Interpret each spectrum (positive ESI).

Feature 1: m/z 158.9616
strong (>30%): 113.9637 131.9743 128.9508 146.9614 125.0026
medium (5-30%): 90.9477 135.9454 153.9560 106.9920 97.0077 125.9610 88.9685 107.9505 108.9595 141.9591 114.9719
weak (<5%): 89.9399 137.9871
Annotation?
Reads as inorganic or metal-containing ion. Confidence 0.80. Observed at 0.9 min.

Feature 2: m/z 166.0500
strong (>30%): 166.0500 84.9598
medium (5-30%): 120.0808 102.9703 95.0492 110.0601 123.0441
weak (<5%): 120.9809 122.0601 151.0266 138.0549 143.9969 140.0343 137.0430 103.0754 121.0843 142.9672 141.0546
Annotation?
Composition C8H8NO3+; not identified further. This scan alone may not settle the call. Observed at 0.7 min.

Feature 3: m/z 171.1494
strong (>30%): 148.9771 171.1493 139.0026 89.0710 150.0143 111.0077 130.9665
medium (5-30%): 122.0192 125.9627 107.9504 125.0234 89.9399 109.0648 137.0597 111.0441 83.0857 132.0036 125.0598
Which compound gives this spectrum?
Best ion formula, uncertain: C9H19N2O+. The call may need more than this one scan. Much of the strong signal is not assigned to this ion. Observed at 0.7 min.

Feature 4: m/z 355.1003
strong (>30%): 355.1002 [precursor]
medium (5-30%): 192.0393 [C8H9NaO4+•] 193.0470 [C8H10NaO4+] 127.0390 [C6H7O3+] 85.0286 [C4H5O2+] 195.0659 [C10H11O4+] 195.0287 [C9H7O5+] 166.0501 185.0422 [C6H10NaO5+]
weak (<5%): 105.0182 [C3H5O4+] 97.0284 [C5H5O2+] 324.0803 [C13H17NaO8+•] 145.0496 [C6H9O4+] 231.0496 [C9H11O7+] 193.0135 [C9H5O5+] 138.0568 109.0297 325.0933
Annotation?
Tentatively Leonuriside A, COc1cc(O)cc(OC)c1OC1OC(CO)C(O)C(O)C1O or a related isomer (C14H20O9, [M+Na]+). Likely class: Organooxygen compounds. Confidence 0.52. Observed at 0.6 min.
Ranked candidates for C14H20O9 [M+Na]+: Leonuriside A, COc1cc(O)cc(OC)c1OC1OC(CO)C(O)C(O)C1O 0.18 | Koaburaside, COc1cc(OC2OC(CO)C(O)C(O)C2O)cc(OC)c1O 0.08 | none of these 0.74

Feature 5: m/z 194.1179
strong (>30%): 194.1175 [precursor] 135.0440 [C8H7O2+ loss of C3H9N] 136.0757 [C8H10NO+ loss of C3H6O]
medium (5-30%): 178.0499 150.0550 [C8H8NO2+ loss of C3H8] 166.0499 137.0596 [C8H9O2+ loss of C3H7N] 179.0702 153.0545 119.0491 [C8H7O+ loss of C3H9NO] 107.0491 [C7H7O+ loss of C4H9NO] 136.0476 147.0440
weak (<5%): 140.0705 [C7H10NO2+ loss of C4H6] 95.0491 [C6H7O+ loss of C5H9NO] 122.0599 [C7H8NO+ loss of C4H8O] 123.0441 [C7H7O2+ loss of C4H9N] 110.0601 [C6H8NO+ loss of C5H8O]
Identity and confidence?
Likely formula C11H15NO2 ([M+H]+, ion C11H16NO2+). Confidence 0.80. Observed at 0.7 min.

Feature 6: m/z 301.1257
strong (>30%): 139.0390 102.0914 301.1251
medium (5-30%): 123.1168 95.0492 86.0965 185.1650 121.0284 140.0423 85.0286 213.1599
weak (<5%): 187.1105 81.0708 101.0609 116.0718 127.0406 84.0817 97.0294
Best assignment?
Low-mass fragments fit 123.1168 C9H15+, 102.0914 C5H12NO+, 95.0492 C6H7O+, 86.0965 C5H12N+, 85.0286 C4H5O2+. Possible markers: 86.0965 (leucine or isoleucine immonium). Observed at 0.9 min.

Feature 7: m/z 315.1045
strong (>30%): 153.0523 [C6H10NaO3+] 315.1043 [precursor]
medium (5-30%): 185.0420 [C6H10NaO5+] 154.0556
What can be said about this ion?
Likely formula C12H20O8 ([M+Na]+, ion C12H20NaO8+). This scan alone may not settle the call. Confidence 0.71. Observed at 0.6 min.

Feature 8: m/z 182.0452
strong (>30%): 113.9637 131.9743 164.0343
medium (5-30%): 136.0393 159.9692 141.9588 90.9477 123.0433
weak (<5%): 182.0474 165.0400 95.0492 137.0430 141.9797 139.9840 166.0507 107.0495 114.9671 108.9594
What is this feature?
Composition C8H8NO4+; not identified further. This scan alone may not settle the call. Much of the strong signal is not assigned to this ion. Observed at 0.9 min.

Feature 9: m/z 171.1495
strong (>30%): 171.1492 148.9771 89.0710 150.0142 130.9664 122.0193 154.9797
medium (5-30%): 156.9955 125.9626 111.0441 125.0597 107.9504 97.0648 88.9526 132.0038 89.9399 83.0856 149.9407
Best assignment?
Best ion formula, uncertain: C9H19N2O+. This scan alone may not settle the call. Much of the strong signal is not assigned to this ion. Observed at 0.9 min.

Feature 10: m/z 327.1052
strong (>30%): 167.0678 [C7H12NaO3+] 132.0443 327.1050 [precursor] 165.0523 [C7H10NaO3+]
medium (5-30%): 185.0426 [C6H10NaO5+] 150.0571 166.0528 138.0566 84.9604 85.0289 [C4H5O2+]
weak (<5%): 129.0558 130.0876 213.1260 145.0517 324.7600 97.0293 320.3007 89.1055
Which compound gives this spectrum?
Likely formula C13H20O8 ([M+Na]+, ion C13H20NaO8+). Confidence 0.86. Observed at 1.0 min.

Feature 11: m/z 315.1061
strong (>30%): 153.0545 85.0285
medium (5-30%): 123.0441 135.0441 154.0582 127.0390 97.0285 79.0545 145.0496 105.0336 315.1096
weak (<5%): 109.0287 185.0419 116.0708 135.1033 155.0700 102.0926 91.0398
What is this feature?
Low-mass fragments fit 127.0390 C6H7O3+, 123.0441 C7H7O2+, 97.0285 C5H5O2+, 85.0285 C4H5O2+, 79.0545 C6H7+. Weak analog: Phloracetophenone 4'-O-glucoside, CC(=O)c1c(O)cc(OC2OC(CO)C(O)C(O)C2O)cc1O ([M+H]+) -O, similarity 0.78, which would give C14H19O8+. Observed at 0.8 min.

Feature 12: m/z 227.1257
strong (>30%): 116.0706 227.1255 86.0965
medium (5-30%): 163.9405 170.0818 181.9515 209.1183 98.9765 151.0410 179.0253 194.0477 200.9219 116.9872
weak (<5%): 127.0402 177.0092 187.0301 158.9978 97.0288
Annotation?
Low-mass fragments fit 170.0818 C8H12NO3+, 86.0965 C5H12N+. Possible markers: 86.0965 (leucine or isoleucine immonium). Observed at 1.0 min.

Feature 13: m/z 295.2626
strong (>30%): 234.1123 117.0911 [C6H13O2+] 245.2261 [C18H29+ loss of CH6O2] 95.0855 [C7H11+] 83.0856 [C6H11+] 81.0700 [C6H9+] 232.9281 263.2367 [C18H31O+ loss of CH4O] 177.0572 97.1022 [C7H13+] 109.1011 [C8H13+] 99.0804 [C6H11O+] 147.1169 [C11H15+] 149.1327 [C11H17+] 123.1168 [C9H15+] 121.1014 [C9H13+] 133.1014 [C10H13+] 250.9388
What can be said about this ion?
Best ion formula, uncertain: C19H35O2+. Confidence 0.78. Observed at 1.0 min.

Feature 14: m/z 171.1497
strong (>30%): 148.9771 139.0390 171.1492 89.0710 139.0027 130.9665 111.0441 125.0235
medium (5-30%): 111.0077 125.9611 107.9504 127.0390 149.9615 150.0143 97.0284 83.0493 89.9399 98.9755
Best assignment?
Best ion formula, uncertain: C9H19N2O+. The call may need more than this one scan. Much of the strong signal is not assigned to this ion. Observed at 0.5 min.

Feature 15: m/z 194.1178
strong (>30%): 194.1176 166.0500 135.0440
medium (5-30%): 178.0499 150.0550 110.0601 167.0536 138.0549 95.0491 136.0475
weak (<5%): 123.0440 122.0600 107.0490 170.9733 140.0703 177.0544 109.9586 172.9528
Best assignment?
Composition C11H16NO2+; not identified further. This scan alone may not settle the call. Observed at 0.9 min.

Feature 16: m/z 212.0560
strong (>30%): 166.0500 [C8H8NO3+ loss of CH2O2] 138.0551 [C7H8NO2+ loss of C2H2O3] 110.0602 [C6H8NO+]
medium (5-30%): 164.0345 [C8H6NO3+ loss of CH4O2] 167.0726 88.0759 167.0555 139.0585 195.0294 [C9H7O5+ loss of NH3] 139.0390 [C7H7O3+ loss of C2H3NO2] 95.0493 [C6H7O+] 149.0604 98.9764 158.9987 177.0094 122.0614 116.9872 123.0455
Which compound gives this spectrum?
[M+H]+ of C9H9NO5, probably DIMBOA, COc1ccc2c(c1)OC(O)C(=O)N2O. Likely class: Benzoxazines. Confidence 0.77. Observed at 0.9 min.
Ranked candidates for C9H9NO5 [M+H]+: DIMBOA, COc1ccc2c(c1)OC(O)C(=O)N2O 0.77 | none of these 0.23

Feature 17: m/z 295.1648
strong (>30%): 295.1646 [precursor] 86.0965 [C5H12N+]
medium (5-30%): 162.0914 [C10H12NO+] 190.0862 [C11H12NO2+]
weak (<5%): 135.0440 [C8H7O2+] 208.0967 [C11H14NO3+ loss of C4H9NO] 107.0491 [C7H7O+] 249.1595 [C14H21N2O2+ loss of CH2O2] 136.0757 [C8H10NO+] 87.0997 134.0600 [C8H8NO+] 161.0597 [C10H9O2+] 95.0855 263.2366 81.0700 165.0544 245.2256 97.1012
Identity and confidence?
Tentatively Ile-Tyr, CCC(C)C(N)C(=O)NC(Cc1ccc(O)cc1)C(=O)O or a related isomer (C15H22N2O4, [M+H]+). Likely class: Carboxylic acids and derivatives. Confidence 0.52. Observed at 0.8 min.
Ranked candidates for C15H22N2O4 [M+H]+: H-Leu-Tyr-OH, CC(C)CC(N)C(=O)NC(Cc1ccc(O)cc1)C(=O)O 0.15 | Ile-Tyr, CCC(C)C(N)C(=O)NC(Cc1ccc(O)cc1)C(=O)O 0.05 | none of these 0.80

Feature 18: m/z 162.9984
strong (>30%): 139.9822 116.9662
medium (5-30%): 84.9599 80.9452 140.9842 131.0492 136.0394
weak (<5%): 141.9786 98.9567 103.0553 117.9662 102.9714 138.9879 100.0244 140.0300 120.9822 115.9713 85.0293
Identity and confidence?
Reads as inorganic or metal-containing ion. Confidence 0.80. Observed at 1.0 min.

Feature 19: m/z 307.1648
strong (>30%): 307.1646 [precursor]
medium (5-30%): 261.1595 [C15H21N2O2+ loss of CH2O2] 262.1624
weak (<5%): 272.1489 290.1593 84.0818 [C5H10N+] 100.1131 [C6H14N+] 216.1053 86.0975 146.1194 162.0656 128.1084 161.0617 261.1342 104.0536 97.0290 85.0292 146.0645
Annotation?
Best ion formula, uncertain: C16H23N2O4+. This scan alone may not settle the call. Confidence 0.78. Observed at 0.9 min.

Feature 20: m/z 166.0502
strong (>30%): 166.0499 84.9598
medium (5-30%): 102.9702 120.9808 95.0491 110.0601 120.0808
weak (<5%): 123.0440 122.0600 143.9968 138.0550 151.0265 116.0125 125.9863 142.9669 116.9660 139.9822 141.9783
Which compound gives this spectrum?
Composition C8H8NO3+; not identified further. Possibly formed in the source. Observed at 0.9 min.

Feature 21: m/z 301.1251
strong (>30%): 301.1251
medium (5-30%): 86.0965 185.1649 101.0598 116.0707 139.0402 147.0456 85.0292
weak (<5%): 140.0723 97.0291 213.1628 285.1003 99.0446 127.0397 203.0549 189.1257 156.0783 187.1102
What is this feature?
Low-mass fragments fit 101.0598 C5H9O2+, 99.0446 C5H7O2+, 97.0291 C5H5O2+, 86.0965 C5H12N+, 85.0292 C4H5O2+. Possible markers: 86.0965 (leucine or isoleucine immonium). Observed at 1.0 min.

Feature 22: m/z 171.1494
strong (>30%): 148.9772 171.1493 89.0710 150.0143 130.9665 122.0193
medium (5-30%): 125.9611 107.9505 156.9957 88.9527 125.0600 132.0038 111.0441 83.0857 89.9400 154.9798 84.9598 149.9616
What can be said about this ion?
Best ion formula, uncertain: C9H19N2O+. This scan alone may not settle the call. Much of the strong signal is not assigned to this ion. Observed at 0.8 min.

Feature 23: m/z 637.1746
strong (>30%): 323.0735 [C13H16NaO8+] 185.0421 [C6H10NaO5+] 337.0890 [C14H18NaO8+]
medium (5-30%): 324.0769 338.0926
weak (<5%): 161.0209 [C7H6NaO3+] 186.0457 175.0366 325.0782
What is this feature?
Likely formula C27H34O16 ([M+Na]+, ion C27H34NaO16+). Confidence 0.83. Observed at 0.8 min.

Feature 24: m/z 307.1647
strong (>30%): 307.1645 [precursor]
medium (5-30%): 261.1594 [C15H21N2O2+ loss of CH2O2] 262.1628
weak (<5%): 84.0808 [C5H10N+] 216.1018 [C13H14NO2+ loss of C3H9NO2] 128.1069 [C7H14NO+] 262.1073 116.1073
What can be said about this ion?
Best ion formula, uncertain: C16H23N2O4+. This scan alone may not settle the call. Confidence 0.79. Observed at 0.8 min.

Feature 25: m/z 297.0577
strong (>30%): 185.0421 [C6H10NaO5+] 135.0052 [C5H4NaO3+] 297.0580 [precursor]
medium (5-30%): 186.0455 101.0597 [C5H9O2+] 88.0757
weak (<5%): 136.0086 135.0439 119.0703 85.0285 187.0468 166.0727
Annotation?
Best ion formula, uncertain: C11H14NaO8+. Confidence 0.66. Observed at 0.5 min.
Ranked candidates for C11H14O8 [M+Na]+: O=C(OC1OC(CO)C(O)C(O)C1O)c1ccco1 (in silico) 0.13 | Erigeroside, O=c1ccocc1OC1OC(CO)C(O)C(O)C1O 0.03 | none of these 0.84

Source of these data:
Organism: Zea mays with Bacillus subtilis
Acquired on: Q-Exactive
Preparation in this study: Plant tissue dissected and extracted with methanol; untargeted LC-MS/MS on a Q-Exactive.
Extract: methanol
Material: corn plant tissue
Treatment: Bacillus subtilis inoculation
Title: Corn-Bacillus Interaction V
